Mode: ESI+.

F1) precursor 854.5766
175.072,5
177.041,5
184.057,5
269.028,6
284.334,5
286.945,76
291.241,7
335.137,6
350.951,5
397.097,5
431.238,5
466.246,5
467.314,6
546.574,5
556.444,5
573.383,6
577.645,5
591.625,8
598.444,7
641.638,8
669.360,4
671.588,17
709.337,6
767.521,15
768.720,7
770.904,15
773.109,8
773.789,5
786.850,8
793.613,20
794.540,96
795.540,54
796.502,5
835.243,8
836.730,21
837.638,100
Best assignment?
Tentative composition C43H85NO13P+. A better scan would help confirm this. Retention 16.9 min.

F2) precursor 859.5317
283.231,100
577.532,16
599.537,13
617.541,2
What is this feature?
Tentative composition C43H81NaO13P+. A better scan would help confirm this. Some main peaks are unassigned, so the spectrum may be mixed. Retention 16.9 min.

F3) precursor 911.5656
269.180,1
283.020,8
284.038,2
293.269,3
311.298,3
341.375,12
367.241,10 <C21H36O3P+>
627.392,1
629.608,2
649.648,4
651.532,100 <C36H76O7P+>
669.647,4
853.505,1
893.753,2
What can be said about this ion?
Likely the lipid PI 40:6 (C49H83O13P, [M+H]+). A better scan would help confirm this. (p = 0.71). Retention 16.9 min.

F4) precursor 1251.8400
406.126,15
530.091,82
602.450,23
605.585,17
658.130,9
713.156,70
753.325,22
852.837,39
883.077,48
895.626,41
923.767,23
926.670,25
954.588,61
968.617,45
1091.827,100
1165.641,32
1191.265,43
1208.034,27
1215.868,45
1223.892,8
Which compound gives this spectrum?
Tentative composition C63H112N12NaO12+. Another ion of the same compound would help confirm this. Retention 17.0 min.

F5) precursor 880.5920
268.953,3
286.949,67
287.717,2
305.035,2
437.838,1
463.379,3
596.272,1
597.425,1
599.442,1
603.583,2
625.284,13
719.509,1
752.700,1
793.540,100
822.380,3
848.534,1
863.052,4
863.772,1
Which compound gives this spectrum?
Tentative composition C45H87NO13P+. A better scan would help confirm this. Retention 17.1 min.

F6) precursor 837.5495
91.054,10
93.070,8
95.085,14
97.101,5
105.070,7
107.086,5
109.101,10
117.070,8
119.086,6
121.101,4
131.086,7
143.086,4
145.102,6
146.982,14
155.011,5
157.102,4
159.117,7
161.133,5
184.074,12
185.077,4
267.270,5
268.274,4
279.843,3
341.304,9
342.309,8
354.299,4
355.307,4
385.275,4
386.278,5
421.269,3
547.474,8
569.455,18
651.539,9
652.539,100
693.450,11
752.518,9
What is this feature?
The ion is C46H79NO10P+. What was isolated is the M+1 isotope of that ion. Retention 17.1 min.

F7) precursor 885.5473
265.004,2
283.152,100 <C13H24NaO5+>
603.546,24
621.299,1
625.552,28
643.570,4
657.360,1
Annotation?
Tentative composition C45H83NaO13P+. (p = 0.63). Retention 17.1 min.

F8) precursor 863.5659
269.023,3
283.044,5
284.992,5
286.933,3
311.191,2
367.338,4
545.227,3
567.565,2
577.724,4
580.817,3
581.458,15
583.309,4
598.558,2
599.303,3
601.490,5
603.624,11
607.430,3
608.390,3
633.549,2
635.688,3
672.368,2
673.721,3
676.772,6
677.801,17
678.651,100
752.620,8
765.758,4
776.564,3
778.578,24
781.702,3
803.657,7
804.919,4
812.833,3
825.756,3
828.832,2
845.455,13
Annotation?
Tentative composition C45H84O13P+. Another ion of the same compound would help confirm this. Some main peaks are unassigned, so the spectrum may be mixed. Retention 17.1 min.

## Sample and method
Source: Homo sapiens
MS platform: LTQ Orbitrap Velos
Time: 48 h
Material: cells
Strain: HEK293T
Treatment: viral protein orf7b plasmid
Dataset: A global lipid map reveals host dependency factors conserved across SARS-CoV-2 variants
